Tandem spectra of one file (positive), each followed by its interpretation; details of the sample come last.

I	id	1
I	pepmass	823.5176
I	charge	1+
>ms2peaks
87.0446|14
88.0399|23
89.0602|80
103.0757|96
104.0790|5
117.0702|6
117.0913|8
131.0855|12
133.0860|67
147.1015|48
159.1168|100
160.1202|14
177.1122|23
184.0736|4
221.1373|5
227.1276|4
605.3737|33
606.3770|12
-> Small ions: 159.1168 C12H15+, 103.0757 C5H11O2+, 89.0602 C4H9O2+. Commonly read as 89.0602 (polyethylene glycol unit), though other structures fit. tR 281 s.

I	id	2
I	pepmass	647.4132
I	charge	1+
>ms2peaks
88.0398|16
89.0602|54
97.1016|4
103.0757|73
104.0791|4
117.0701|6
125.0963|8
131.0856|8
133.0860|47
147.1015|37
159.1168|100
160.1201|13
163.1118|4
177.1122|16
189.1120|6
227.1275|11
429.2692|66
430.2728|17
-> Small ions: 159.1168 C12H15+, 103.0757 C5H11O2+, 89.0602 C4H9O2+. Commonly read as 89.0602 (polyethylene glycol unit), though other structures fit. tR 281 s.

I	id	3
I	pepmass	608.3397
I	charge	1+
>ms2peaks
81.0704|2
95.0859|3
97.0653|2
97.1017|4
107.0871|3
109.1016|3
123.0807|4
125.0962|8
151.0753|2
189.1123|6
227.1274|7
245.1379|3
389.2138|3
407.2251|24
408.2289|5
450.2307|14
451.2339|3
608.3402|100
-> Small ions: 109.1016 C8H13+, 97.1017 C7H13+, 95.0859 C7H11+. Tentative formulas, best first: C36H50NO5S+, score 0.44. tR 282 s.

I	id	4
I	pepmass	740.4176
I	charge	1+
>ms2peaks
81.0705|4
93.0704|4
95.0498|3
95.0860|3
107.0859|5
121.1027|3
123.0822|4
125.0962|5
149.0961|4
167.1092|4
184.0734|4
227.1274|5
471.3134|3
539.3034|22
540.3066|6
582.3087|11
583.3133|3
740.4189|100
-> Small ions: 107.0859 C8H11+, 93.0704 C7H9+, 81.0705 C6H9+. tR 282 s.

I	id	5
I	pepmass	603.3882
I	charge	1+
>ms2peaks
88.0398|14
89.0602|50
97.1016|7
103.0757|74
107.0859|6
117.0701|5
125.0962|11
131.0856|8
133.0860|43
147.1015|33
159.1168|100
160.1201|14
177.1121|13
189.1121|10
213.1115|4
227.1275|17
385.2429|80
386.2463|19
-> Small ions: 159.1168 C12H15+, 103.0757 C5H11O2+, 89.0602 C4H9O2+. Commonly read as 89.0602 (polyethylene glycol unit), though other structures fit. tR 282 s.

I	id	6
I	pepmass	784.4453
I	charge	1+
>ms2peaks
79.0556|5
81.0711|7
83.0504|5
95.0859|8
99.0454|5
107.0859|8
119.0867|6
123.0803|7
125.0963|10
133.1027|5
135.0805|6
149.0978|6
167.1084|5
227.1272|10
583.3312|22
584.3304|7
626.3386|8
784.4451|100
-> Small ions: 107.0859 C8H11+, 95.0859 C7H11+. tR 283 s.

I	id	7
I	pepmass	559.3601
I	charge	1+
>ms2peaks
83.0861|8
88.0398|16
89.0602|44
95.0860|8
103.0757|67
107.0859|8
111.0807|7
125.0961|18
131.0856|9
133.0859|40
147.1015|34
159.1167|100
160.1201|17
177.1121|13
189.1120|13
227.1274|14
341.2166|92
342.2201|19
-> Small ions: 159.1167 C12H15+, 103.0757 C5H11O2+, 89.0602 C4H9O2+. Commonly read as 89.0602 (polyethylene glycol unit), though other structures fit. Tentative formulas, best first: C28H51N2O9+, score 0.09. tR 283 s.

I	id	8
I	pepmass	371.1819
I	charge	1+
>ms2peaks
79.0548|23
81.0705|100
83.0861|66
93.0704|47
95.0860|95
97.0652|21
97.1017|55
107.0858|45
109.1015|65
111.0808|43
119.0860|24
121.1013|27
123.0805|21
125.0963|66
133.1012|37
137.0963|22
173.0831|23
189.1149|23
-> Ion formula probably C20H28NaO5+. tR 284 s.

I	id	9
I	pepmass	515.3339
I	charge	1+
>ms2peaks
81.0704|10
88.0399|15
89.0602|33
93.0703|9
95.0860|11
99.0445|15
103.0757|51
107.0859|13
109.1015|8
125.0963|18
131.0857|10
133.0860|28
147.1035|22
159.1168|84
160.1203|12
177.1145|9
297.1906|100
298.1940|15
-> Small ions: 159.1168 C12H15+, 103.0757 C5H11O2+, 89.0602 C4H9O2+. Commonly read as 89.0602 (polyethylene glycol unit), though other structures fit. tR 284 s.

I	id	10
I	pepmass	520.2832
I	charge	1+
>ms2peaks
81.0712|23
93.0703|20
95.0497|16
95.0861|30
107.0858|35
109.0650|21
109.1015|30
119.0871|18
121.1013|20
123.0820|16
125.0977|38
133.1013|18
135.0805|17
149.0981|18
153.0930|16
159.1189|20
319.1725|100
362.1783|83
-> Small ions: 109.1015 C8H13+, 107.0858 C8H11+, 95.0861 C7H11+. tR 284 s.

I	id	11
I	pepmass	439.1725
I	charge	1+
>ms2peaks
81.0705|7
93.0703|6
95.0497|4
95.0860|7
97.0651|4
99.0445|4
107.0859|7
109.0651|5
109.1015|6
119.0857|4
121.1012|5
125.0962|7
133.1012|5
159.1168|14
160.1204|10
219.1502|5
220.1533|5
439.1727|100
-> Likely formula C20H32O8 ([M+K]+, ion C20H32KO8+). This ion alone may not settle the call. tR 286 s.

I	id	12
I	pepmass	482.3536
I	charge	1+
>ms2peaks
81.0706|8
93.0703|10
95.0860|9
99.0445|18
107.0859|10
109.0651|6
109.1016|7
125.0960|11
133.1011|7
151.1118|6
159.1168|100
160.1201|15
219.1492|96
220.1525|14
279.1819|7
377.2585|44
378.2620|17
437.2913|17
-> Small ions: 159.1168 C12H15+, 107.0859 C8H11+, 99.0445 C5H7O2+. tR 287 s.

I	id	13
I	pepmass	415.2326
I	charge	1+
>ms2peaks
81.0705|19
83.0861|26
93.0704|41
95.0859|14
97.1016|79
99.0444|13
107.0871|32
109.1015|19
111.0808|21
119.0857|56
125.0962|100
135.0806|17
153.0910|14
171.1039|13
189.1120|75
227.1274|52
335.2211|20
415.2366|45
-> Fragments: 189.1120 C9H17O4+, 97.1016 C7H13+. Likely formula C21H34O8 ([M+H]+, ion C21H35O8+). tR 290 s.

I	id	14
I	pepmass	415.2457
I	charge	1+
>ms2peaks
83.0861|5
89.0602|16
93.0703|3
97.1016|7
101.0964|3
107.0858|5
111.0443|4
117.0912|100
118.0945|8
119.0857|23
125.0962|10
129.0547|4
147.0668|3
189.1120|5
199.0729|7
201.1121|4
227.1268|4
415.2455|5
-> Small ions: 119.0857 C9H11+, 117.0912 C6H13O2+, 89.0602 C4H9O2+. Commonly read as 89.0602 (polyethylene glycol unit), though other structures fit. Tentative formulas, best first: C18H40O8P+, score 0.14; C23H36NaO5+, score 0.12. tR 299 s.

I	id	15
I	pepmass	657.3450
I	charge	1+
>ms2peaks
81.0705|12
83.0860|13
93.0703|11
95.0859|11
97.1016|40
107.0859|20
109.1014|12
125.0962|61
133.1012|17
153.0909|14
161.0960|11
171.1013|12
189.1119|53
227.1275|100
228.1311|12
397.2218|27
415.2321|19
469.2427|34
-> Small ions: 133.1012 C10H13+, 107.0859 C8H11+, 97.1016 C7H13+. Tentative formulas, best first: C33H53O13+, score 0.45; C31H54NaO13+, score 0.17. tR 299 s.

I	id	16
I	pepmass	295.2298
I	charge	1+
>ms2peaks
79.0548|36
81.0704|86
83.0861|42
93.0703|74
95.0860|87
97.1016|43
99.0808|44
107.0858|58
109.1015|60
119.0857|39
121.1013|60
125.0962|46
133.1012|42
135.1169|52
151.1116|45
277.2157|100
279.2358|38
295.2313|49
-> Small ions: 95.0860 C7H11+, 93.0703 C7H9+, 81.0704 C6H9+. tR 300 s.

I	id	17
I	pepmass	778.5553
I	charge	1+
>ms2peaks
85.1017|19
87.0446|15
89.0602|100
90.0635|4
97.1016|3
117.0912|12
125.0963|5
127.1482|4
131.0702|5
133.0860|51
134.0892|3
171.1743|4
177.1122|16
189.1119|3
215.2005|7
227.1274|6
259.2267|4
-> Likely formula C37H76O15 ([M+NH4]+, ion C37H80NO15+). This scan alone may not settle the call. tR 302 s.
Possible structures for C37H76O15 [M+NH4]+ (probability): CCCCCCCCCOCCOCCOCCOCCOCCOCCOCCOCCOCCOCCOCCOCCOCCOCCO (27%); not listed (73%)

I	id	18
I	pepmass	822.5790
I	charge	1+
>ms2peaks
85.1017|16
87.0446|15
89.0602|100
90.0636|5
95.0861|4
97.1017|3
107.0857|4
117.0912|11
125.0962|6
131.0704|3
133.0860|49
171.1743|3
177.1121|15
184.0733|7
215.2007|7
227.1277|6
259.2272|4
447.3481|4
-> Peaks explained: 133.0860 C6H13O3+, 89.0602 C4H9O2+, 85.1017 C6H13+. Likely formula C39H80O16 ([M+NH4]+, ion C39H84NO16+). tR 303 s.
Possible structures for C39H80O16 [M+NH4]+ (probability): CCCCCCCCCOCCOCCOCCOCCOCCOCCOCCOCCOCCOCCOCCOCCOCCOCCOCCO (34%); CCCCCCC(C)COCCOCCOCCOCCOCCOCCOCCOCCOCCOCCOCCOCCOCCOCCOCCO (in silico) (3%); not listed (63%)

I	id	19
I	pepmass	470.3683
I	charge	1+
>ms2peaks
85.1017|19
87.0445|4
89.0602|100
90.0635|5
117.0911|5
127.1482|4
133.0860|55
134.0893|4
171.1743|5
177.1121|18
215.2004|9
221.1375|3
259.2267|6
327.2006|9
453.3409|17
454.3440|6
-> Neutral losses: NH3 to 453.3409. Peaks explained: 453.3409 C23H49O8+, 215.2004 C13H27O2+, 177.1121 C8H17O4+, 133.0860 C6H13O3+, 89.0602 C4H9O2+, 85.1017 C6H13+. [M+NH4]+ of C23H48O8; best candidate, uncertain: CCCCCCCCCOCCOCCOCCOCCOCCOCCOCCO. tR 303 s.
Possible structures for C23H48O8 [M+NH4]+ (probability): CCCCCCCCCOCCOCCOCCOCCOCCOCCOCCO (62%); not listed (38%)

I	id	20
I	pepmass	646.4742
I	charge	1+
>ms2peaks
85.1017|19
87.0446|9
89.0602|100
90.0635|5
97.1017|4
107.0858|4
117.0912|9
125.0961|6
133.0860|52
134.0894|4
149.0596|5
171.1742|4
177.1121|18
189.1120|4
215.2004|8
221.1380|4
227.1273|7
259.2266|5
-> Fragments: 177.1121 C8H17O4+, 133.0860 C6H13O3+, 117.0912 C6H13O2+, 89.0602 C4H9O2+, 87.0446 C4H7O2+, 85.1017 C6H13+. [M+NH4]+ of C31H64O12; a weak lead is CCCCCCCCCOCCOCCOCCOCCOCCOCCOCCOCCOCCOCCOCCO or something close to it. tR 304 s.
Possible structures for C31H64O12 [M+NH4]+ (probability): CCCCCCCCCOCCOCCOCCOCCOCCOCCOCCOCCOCCOCCOCCO (36%); not listed (64%)

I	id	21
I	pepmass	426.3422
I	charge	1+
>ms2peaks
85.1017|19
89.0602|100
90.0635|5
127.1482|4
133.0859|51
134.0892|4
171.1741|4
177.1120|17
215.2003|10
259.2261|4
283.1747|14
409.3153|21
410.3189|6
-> Neutral losses: NH3 to 409.3153. Peaks explained: 409.3153 C21H45O7+, 133.0859 C6H13O3+, 89.0602 C4H9O2+. [M+NH4]+ of C21H44O7; best candidate, uncertain: CCCCCCCCCOCCOCCOCCOCCOCCOCCO. tR 304 s.
Possible structures for C21H44O7 [M+NH4]+ (probability): CCCCCCCCCOCCOCCOCCOCCOCCOCCO (66%); not listed (34%)

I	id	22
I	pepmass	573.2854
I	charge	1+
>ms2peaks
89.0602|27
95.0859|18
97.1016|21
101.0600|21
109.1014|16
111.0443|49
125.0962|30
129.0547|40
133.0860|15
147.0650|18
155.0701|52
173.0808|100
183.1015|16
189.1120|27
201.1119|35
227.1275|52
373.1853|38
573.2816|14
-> Ion formula probably C30H46NaO7S+. This spectrum alone may not be enough to confirm it. tR 306 s.

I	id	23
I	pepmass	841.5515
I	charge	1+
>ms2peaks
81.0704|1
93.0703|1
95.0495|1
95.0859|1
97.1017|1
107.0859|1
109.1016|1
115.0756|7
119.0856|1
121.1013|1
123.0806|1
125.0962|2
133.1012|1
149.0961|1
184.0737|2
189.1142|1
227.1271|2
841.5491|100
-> [M+Na]+ of C40H82O16; a weak lead is CCCCCCCCCCOCCOCCOCCOCCOCCOCCOCCOCCOCCOCCOCCOCCOCCOCCOCCO or something close to it. This ion alone may not settle the call. tR 311 s.

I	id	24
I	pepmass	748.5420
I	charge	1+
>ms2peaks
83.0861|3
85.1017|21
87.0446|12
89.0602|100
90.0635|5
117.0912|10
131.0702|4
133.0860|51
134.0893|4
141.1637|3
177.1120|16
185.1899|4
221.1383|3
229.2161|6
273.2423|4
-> [M+NH4]+ of C36H74O14; a weak lead is CCCCCCCCCCOCCOCCOCCOCCOCCOCCOCCOCCOCCOCCOCCOCCOCCO or something close to it. This scan alone may not settle the call. tR 312 s.
Possible structures for C36H74O14 [M+NH4]+ (probability): CCCCCCCCCCOCCOCCOCCOCCOCCOCCOCCOCCOCCOCCOCCOCCOCCO (53%); not listed (47%)

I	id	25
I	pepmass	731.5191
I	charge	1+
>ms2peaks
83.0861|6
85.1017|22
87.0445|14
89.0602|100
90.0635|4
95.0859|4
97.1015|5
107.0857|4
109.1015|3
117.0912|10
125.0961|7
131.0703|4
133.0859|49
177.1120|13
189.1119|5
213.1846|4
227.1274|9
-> Small ions: 89.0602 C4H9O2+, 87.0445 C4H7O2+, 85.1017 C6H13+. Commonly read as 89.0602 (polyethylene glycol unit), though other structures fit. Tentative formulas, best first: C40H76O9P+, score 0.23. tR 312 s.

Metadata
Species: Homo sapiens
Mass spectrometer: Q Exactive
Study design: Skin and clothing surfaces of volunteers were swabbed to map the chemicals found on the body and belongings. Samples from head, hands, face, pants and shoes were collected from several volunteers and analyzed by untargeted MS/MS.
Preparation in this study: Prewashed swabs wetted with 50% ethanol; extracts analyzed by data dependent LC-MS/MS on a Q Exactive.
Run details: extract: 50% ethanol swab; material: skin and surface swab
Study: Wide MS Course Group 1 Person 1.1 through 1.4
